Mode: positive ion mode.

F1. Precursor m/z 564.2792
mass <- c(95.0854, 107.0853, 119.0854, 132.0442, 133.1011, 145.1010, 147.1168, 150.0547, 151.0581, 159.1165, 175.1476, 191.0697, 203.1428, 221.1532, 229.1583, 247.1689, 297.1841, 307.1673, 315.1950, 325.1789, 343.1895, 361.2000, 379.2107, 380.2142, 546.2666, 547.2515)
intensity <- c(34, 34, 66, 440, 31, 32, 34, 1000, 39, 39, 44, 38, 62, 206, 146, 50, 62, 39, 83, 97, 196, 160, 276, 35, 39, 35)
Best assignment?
Mass differences fit C8H13NO5 to 361.2000. Ranked ion formulas (unconfirmed): C29H42NO10+, score 0.90. If C29H42NO10+: assigned ions: 379.2107 C21H31O6+, 361.2000 C21H29O5+, 343.1895 C21H27O4+, 325.1789 C21H25O3+, 315.1950 C20H27O3+, 297.1841 C20H25O2+, 247.1689 C16H23O2+, 229.1583 C16H21O+, 221.1532 C14H21O2+, 203.1428 C14H19O+, 175.1476 C13H19+, 150.0547 C8H8NO2+, 132.0442 C8H6NO+, 119.0854 C9H11+. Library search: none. Retention 5.2 min.

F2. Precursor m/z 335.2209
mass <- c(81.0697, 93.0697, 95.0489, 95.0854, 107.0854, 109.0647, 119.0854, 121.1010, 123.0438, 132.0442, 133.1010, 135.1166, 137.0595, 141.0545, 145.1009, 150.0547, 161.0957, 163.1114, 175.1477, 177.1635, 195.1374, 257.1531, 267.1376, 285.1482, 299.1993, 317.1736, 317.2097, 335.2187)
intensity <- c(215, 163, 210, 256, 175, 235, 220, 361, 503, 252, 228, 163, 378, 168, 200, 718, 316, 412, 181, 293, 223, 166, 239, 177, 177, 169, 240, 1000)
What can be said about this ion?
Mass differences fit H2O to 317.2097, 2 H2O to 299.1993. By mass alone: 163.1114 C11H15O+, 145.1009 C11H13+, 141.0545 C7H9O3+, 137.0595 C8H9O2+, 135.1166 C10H15+, 123.0438 C7H7O2+, 119.0854 C9H11+, 109.0647 C7H9O+, 107.0854 C8H11+, 95.0854 C7H11+, 95.0489 C6H7O+, 93.0697 C7H9+, 81.0697 C6H9+. No formula scored well. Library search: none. Retention 5.2 min.

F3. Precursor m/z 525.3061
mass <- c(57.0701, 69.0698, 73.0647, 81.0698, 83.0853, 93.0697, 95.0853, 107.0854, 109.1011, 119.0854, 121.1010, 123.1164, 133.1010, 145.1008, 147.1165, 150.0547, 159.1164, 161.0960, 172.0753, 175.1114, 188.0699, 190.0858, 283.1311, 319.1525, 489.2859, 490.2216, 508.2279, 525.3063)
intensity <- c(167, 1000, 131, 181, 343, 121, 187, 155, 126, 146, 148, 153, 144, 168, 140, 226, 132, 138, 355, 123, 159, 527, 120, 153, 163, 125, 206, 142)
ion <- c("C4H9+", "C5H9+", "C4H9O+", "C6H9+", "C6H11+", "C7H9+", "C7H11+", "C8H11+", "C8H13+", "C9H11+", NA, "C9H15+", NA, "C11H13+", NA, NA, "C12H15+", "C11H13O+", NA, "C12H15O+", NA, NA, NA, "C18H23O5+", NA, NA, NA, "precursor")
Annotation?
Composition C28H45O9+; not identified further. A better scan would help confirm this. Confidence 0.91. Retention 5.4 min.

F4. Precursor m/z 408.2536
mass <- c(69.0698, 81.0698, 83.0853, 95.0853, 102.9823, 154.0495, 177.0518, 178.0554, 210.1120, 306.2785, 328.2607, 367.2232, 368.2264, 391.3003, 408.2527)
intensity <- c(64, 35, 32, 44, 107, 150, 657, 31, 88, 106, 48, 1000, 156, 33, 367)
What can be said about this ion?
By mass alone: 154.0495 C7H8NO3+, 69.0698 C5H9+. No formula scored well. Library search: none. Retention 7.5 min.

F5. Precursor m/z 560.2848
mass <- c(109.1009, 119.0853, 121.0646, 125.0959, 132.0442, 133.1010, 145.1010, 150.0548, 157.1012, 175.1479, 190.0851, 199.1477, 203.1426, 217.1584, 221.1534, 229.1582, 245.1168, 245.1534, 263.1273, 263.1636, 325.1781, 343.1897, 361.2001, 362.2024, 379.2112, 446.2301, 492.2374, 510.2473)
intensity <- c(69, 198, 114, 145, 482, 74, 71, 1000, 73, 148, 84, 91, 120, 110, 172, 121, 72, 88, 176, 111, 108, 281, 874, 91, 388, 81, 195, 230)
ion <- c("C8H13+", "C9H11+", "C8H9O+", "C8H13O+", "C8H6NO+", NA, "C11H13+", "C8H8NO2+", "C12H13+", "C13H19+", "C11H12NO2+", "C15H19+", "C14H19O+", "C15H21O+", "C14H21O2+", "C16H21O+", "C15H17O3+", "C16H21O2+", "C15H19O4+", "C16H23O3+", "C21H25O3+", "C21H27O4+", "C21H29O5+ (C9H13NO4 lost)", NA, "C21H31O6+ (C9H11NO3 lost)", "C28H32NO4+ (C2H10O5 lost)", "C29H34NO6+ (CH8O3 lost)", "C29H36NO7+ (CH6O2 lost)")
Best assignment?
C30H42NO9+; most likely C30H41NO9 as [M+H]+. No structure assigned. Confidence 0.85. Retention 5.9 min.

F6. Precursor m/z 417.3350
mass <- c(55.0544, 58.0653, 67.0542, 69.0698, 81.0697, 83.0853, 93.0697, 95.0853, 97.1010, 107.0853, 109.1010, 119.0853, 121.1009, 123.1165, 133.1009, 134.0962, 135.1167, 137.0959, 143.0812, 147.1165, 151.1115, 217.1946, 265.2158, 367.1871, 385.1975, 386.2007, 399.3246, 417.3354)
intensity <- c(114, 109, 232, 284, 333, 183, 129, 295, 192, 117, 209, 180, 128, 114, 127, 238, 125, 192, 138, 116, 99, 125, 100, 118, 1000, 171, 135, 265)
ion <- c("C4H7+", NA, "C5H7+", "C5H9+", "C6H9+", "C6H11+", "C7H9+", "C7H11+", "C7H13+", "C8H11+", "C8H13+", "C9H11+", NA, "C9H15+", NA, NA, "C10H15+", "C9H13O+", NA, NA, "C10H15O+", "C16H25+", "C17H29O2+ (C10H16O lost)", NA, NA, NA, "C27H43O2+ (H2O lost)", "precursor")
Which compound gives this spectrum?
Composition C27H45O3+; not identified further. Confidence 1.00. Retention 5.9 min.
Ranked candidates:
0.18 Calcitriol, C=C1C(=CC=C2CCCC3(C)C2CCC3C(C)CCCC(C)(C)O)CC(O)CC1O as [M+H]+
0.05 3-[(6Z,9Z,12Z)-octadeca-6,9,12-trienoyl]oxynonanoic acid, CCCCCC=CCC=CCC=CCCCCC(=O)OC(CCCCCC)CC(=O)O as [M+H-H2O]+
0.04 Secalciferol, C=C1CCC(O)CC1=CC=C1CCCC2(C)C1CCC2C(C)CCC(O)C(C)(C)O as [M+H]+
0.03 CCC=CCC=CCC=CCCCCCC(=O)OC(CCCC)CCCCCC(=O)O as [M+H-H2O]+
0.70 none of these

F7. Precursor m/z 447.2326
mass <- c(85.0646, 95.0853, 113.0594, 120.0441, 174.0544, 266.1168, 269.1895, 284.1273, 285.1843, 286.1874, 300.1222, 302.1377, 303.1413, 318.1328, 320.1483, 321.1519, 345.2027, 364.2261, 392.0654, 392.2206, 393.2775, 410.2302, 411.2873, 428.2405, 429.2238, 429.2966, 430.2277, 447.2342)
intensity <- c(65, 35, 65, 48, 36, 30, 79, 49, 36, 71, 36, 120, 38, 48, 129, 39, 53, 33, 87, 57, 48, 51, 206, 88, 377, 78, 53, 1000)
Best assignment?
By mass alone: 113.0594 C6H9O2+, 95.0853 C7H11+, 85.0646 C5H9O+. No formula scored well. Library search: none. Retention 5.9 min.

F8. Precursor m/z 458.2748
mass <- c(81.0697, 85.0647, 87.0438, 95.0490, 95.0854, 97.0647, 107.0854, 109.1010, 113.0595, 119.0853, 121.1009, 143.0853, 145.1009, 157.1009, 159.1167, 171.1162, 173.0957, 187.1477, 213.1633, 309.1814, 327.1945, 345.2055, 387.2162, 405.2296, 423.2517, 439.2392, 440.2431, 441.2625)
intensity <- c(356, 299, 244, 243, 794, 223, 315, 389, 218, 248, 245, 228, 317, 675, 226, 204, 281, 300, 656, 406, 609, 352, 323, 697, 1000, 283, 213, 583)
ion <- c("C6H9+", "C5H9O+", "C4H7O2+", "C6H7O+", "C7H11+", "C6H9O+", "C8H11+", "C8H13+", "C6H9O2+", "C9H11+", NA, "C11H11+", "C11H13+", "C12H13+", "C12H15+", "C13H15+", "C12H13O+", "C14H19+", "C16H21+", NA, "C21H27O3+ (C3H9N5O lost)", NA, "C24H27N4O+ (H9NO3 lost)", NA, NA, NA, NA, NA)
Best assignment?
Ion formula probably C24H36N5O4+. Another ion of the same compound would help confirm this. Confidence 0.57. Retention 4.6 min.

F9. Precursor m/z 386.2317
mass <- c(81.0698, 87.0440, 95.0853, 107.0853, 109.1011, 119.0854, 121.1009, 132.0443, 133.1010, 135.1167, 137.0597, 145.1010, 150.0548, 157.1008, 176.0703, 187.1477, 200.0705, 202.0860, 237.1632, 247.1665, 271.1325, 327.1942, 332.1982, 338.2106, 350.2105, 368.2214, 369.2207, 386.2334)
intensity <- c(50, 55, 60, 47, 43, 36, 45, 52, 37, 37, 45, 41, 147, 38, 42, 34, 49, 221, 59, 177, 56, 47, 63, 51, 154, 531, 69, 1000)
ion <- c("C6H9+", "C4H7O2+", "C7H11+", "C8H11+", "C8H13+", "C9H11+", NA, "C8H6NO+", NA, "C10H15+", "C8H9O2+", "C11H13+", "C8H8NO2+", "C12H13+", "C10H10NO2+", "C14H19+ (C9H13NO4 lost)", "C12H10NO2+ (C11H22O2 lost)", "C12H12NO2+ (C11H20O2 lost)", "C18H21+ (C5H11NO4 lost)", NA, "C17H19O3+ (C6H13NO lost)", "C21H27O3+ (C2H5NO lost)", "C20H28O4+•", "C22H28NO2+ (CH4O2 lost)", "C23H28NO2+ (2 H2O lost)", "C23H30NO3+ (H2O lost)", NA, "precursor")
Which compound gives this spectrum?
C23H32NO4+; most likely C23H31NO4 as [M+H]+. No structure assigned. Confidence 0.80. Retention 5.2 min.

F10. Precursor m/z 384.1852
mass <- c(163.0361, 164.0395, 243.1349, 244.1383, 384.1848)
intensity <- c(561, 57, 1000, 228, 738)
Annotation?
Ion formula probably C21H28NaO5+. The selected precursor is its M+1 isotope peak. Confidence 0.78. Retention 5.3 min.

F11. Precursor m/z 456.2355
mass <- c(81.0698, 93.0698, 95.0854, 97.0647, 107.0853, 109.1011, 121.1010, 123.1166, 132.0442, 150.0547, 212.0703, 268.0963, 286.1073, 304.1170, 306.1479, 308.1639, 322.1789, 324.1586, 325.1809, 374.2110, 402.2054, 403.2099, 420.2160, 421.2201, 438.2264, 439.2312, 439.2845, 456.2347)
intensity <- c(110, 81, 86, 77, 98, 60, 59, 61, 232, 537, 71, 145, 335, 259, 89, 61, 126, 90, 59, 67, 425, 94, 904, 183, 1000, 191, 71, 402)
ion <- c("C6H9+", "C7H9+", "C7H11+", "C6H9O+", "C8H11+", "C8H13+", NA, "C9H15+", "C8H6NO+", "C8H8NO2+", "C13H10NO2+", "C16H14NO3+ (C10H20O3 lost)", "C16H16NO4+ (C10H18O2 lost)", "C16H18NO5+ (C10H16O lost)", "C20H20NO2+ (C6H14O4 lost)", "C20H22NO2+ (C6H12O4 lost)", "C21H24NO2+ (C5H10O4 lost)", "C20H22NO3+ (C6H12O3 lost)", NA, "C25H28NO2+ (CH6O4 lost)", "C26H28NO3+ (3 H2O lost)", NA, "C26H30NO4+ (2 H2O lost)", NA, "C26H32NO5+ (H2O lost)", NA, NA, "precursor")
Identity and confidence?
Ion formula probably C26H34NO6+. Confidence 0.84. Retention 5.0 min.

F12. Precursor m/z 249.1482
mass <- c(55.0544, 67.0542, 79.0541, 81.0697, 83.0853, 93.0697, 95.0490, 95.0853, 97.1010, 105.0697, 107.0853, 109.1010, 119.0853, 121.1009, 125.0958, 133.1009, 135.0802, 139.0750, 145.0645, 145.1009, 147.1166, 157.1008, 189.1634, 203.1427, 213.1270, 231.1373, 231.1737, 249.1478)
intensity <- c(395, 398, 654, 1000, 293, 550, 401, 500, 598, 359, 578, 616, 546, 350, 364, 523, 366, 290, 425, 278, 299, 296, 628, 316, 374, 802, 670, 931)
ion <- c("C4H7+ (C11H14O3 lost)", "C5H7+ (C10H14O3 lost)", "C6H7+ (C9H14O3 lost)", "C6H9+ (C9H12O3 lost)", "C6H11+ (C9H10O3 lost)", "C7H9+ (C8H12O3 lost)", "C6H7O+ (C9H14O2 lost)", "C7H11+ (C8H10O3 lost)", "C7H13+ (C8H8O3 lost)", "C8H9+ (C7H12O3 lost)", "C8H11+ (C7H10O3 lost)", "C8H13+ (C7H8O3 lost)", "C9H11+ (C6H10O3 lost)", NA, "C8H13O+ (C7H8O2 lost)", NA, "C9H11O+ (C6H10O2 lost)", "C8H11O2+ (C7H10O lost)", "C10H9O+ (C5H12O2 lost)", "C11H13+ (C4H8O3 lost)", NA, "C12H13+ (C3H8O3 lost)", NA, "C14H19O+ (CH2O2 lost)", "C15H17O+ (2 H2O lost)", "C15H19O2+ (H2O lost)", NA, "precursor")
Which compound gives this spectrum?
C15H21O3+; most likely C15H20O3 as [M+H]+. No structure assigned. Confidence 0.85. Retention 4.7 min.
Ranked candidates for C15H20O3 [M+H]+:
0.17 Atractylenolide III, C=C1CCCC2(C)CC3(O)OC(=O)C(C)=C3CC12
0.83 none of these

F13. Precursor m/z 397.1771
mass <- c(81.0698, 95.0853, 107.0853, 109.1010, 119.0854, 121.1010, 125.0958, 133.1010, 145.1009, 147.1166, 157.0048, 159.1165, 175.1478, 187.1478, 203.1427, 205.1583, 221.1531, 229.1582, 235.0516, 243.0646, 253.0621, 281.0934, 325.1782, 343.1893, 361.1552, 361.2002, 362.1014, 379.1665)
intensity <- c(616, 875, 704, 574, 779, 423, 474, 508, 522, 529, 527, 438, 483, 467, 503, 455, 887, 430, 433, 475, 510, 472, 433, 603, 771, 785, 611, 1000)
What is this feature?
Mass differences fit H2O to 379.1665, HCl to 361.2002, 2 H2O to 361.1552. By mass alone: 159.1165 C12H15+, 145.1009 C11H13+, 125.0958 C8H13O+, 119.0854 C9H11+, 109.1010 C8H13+, 107.0853 C8H11+, 95.0853 C7H11+, 81.0698 C6H9+. Ranked ion formulas (unconfirmed): C21H30ClO5+, score 0.17. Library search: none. Retention 5.1 min.

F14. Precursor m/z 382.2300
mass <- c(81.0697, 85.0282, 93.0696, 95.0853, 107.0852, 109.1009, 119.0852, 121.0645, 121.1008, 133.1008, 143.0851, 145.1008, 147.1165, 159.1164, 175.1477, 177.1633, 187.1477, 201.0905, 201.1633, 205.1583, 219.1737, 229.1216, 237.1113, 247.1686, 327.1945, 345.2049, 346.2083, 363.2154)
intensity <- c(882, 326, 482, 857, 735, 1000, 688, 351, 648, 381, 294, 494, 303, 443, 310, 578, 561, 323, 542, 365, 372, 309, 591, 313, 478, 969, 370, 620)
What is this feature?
Ion formula probably C21H33O6+. The selected precursor is its M+1 isotope peak. Confidence 0.58. Retention 5.3 min.

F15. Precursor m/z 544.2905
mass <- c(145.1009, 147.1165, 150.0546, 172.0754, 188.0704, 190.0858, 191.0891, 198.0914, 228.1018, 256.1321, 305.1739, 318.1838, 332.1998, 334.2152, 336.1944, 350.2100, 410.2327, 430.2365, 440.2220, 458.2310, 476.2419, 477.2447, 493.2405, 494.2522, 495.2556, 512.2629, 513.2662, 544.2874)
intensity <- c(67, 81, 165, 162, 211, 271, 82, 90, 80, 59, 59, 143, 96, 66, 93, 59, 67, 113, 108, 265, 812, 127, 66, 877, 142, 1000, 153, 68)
ion <- c("C11H13+", NA, "C8H8NO2+", "C11H10NO+", "C11H10NO2+", "C11H12NO2+", NA, "C13H12NO+", "C14H14NO2+", "C16H18NO2+", "C18H25O4+", "C22H24NO+", "C23H26NO+", "C23H28NO+", "C22H26NO2+", "C23H28NO2+ (C7H14O6 lost)", "C25H32NO4+ (C5H10O4 lost)", "C28H32NO3+ (C2H10O5 lost)", "C29H30NO3+ (CH12O5 lost)", "C29H32NO4+ (CH10O4 lost)", "C29H34NO5+ (CH8O3 lost)", NA, NA, "C29H36NO6+ (CH6O2 lost)", NA, "C29H38NO7+ (CH4O lost)", NA, "precursor")
What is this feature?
Composition C30H42NO8+; not identified further. A better scan would help confirm this. Confidence 0.91. Retention 6.0 min.

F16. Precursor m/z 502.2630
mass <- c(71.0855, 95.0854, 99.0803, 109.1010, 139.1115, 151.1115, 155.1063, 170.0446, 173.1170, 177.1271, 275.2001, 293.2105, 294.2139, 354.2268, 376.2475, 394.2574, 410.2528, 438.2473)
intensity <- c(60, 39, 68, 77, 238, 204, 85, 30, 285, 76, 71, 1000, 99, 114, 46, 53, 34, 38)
ion <- c("C5H11+", NA, "C6H11O+", "C8H13+", "C9H15O+", "C10H15O+", "C9H15O2+", NA, "C9H17O3+", "C12H17O+", "C18H27O2+", "C18H29O3+", NA, "C19H32NO5+ (C5H8O5 lost)", "C22H34NO4+ (C2H6O6 lost)", "C22H36NO5+ (C2H4O5 lost)", NA, NA)
Which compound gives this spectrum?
Ion formula probably C24H40NO10+. Confidence 0.51. Retention 4.8 min.

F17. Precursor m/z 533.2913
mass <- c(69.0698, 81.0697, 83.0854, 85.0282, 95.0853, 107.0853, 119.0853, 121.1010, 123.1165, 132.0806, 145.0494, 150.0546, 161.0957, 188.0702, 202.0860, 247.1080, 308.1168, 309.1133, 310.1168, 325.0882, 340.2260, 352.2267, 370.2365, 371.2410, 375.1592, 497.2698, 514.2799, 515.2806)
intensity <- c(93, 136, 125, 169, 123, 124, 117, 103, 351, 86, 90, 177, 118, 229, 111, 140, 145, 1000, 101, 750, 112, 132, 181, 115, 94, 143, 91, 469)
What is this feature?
Mass differences fit H2O to 515.2806, 2 H2O to 497.2698. By mass alone: 145.0494 C6H9O4+, 132.0806 C9H10N+, 123.1165 C9H15+, 119.0853 C9H11+, 107.0853 C8H11+, 95.0853 C7H11+, 85.0282 C4H5O2+, 83.0854 C6H11+, 81.0697 C6H9+, 69.0698 C5H9+. No formula scored well. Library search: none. Retention 4.8 min.

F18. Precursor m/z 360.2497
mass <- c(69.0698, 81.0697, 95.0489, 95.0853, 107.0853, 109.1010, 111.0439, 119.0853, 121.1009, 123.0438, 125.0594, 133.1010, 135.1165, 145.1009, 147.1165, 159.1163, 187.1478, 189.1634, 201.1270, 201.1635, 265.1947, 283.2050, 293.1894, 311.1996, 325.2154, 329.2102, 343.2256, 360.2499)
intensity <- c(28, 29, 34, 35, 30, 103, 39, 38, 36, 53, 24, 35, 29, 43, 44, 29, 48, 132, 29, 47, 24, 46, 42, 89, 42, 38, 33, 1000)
ion <- c("C5H9+", "C6H9+", "C6H7O+", "C7H11+", "C8H11+", "C8H13+", "C6H7O2+", "C9H11+", NA, "C7H7O2+", "C7H9O2+", NA, "C10H15+", "C11H13+", NA, "C12H15+", "C14H19+ (C6H16NNaO3 lost)", "C14H21+ (C6H14NNaO3 lost)", NA, "C15H21+ (C5H14NNaO3 lost)", "C20H25+ (H10NNaO3 lost)", "C20H27O+ (H8NNaO2 lost)", NA, NA, NA, NA, NA, "precursor")
What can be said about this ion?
Tentatively the lipid NAE 18:3;O (C20H35NO3, [M+Na]+). Another ion of the same compound would help confirm this. Confidence 0.63. Retention 6.1 min.

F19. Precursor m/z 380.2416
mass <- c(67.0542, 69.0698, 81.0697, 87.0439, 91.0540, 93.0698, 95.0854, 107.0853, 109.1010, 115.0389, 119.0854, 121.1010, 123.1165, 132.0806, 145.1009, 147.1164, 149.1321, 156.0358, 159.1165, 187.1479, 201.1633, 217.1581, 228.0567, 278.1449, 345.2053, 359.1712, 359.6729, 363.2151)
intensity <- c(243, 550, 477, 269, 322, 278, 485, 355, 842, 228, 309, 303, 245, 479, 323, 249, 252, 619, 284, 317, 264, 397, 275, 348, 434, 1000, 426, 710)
ion <- c("C5H7+", "C5H9+", "C6H9+", "C4H7O2+", "C7H7+", "C7H9+", "C7H11+", "C8H11+", "C8H13+", "C5H7O3+", "C9H11+", NA, "C9H15+", NA, "C11H13+", NA, "C11H17+", NA, "C12H15+", "C14H19+ (C7H15NO5 lost)", "C15H21+ (C6H13NO5 lost)", "C15H21O+ (C6H13NO4 lost)", NA, NA, "C21H29O4+ (H2O + NH3 lost)", NA, NA, "C21H31O5+ (NH3 lost)")
Annotation?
Composition C21H34NO5+; not identified further. Confidence 0.90. Retention 6.1 min.

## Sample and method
Source: Alternaria
Mass spectrometer: Q Exactive
Material: fungal culture extract
Method: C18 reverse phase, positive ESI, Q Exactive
Time: 3 weeks
Extract: ethyl acetate
Data set: Chemical and Genetic Fungal Diversity
Accession: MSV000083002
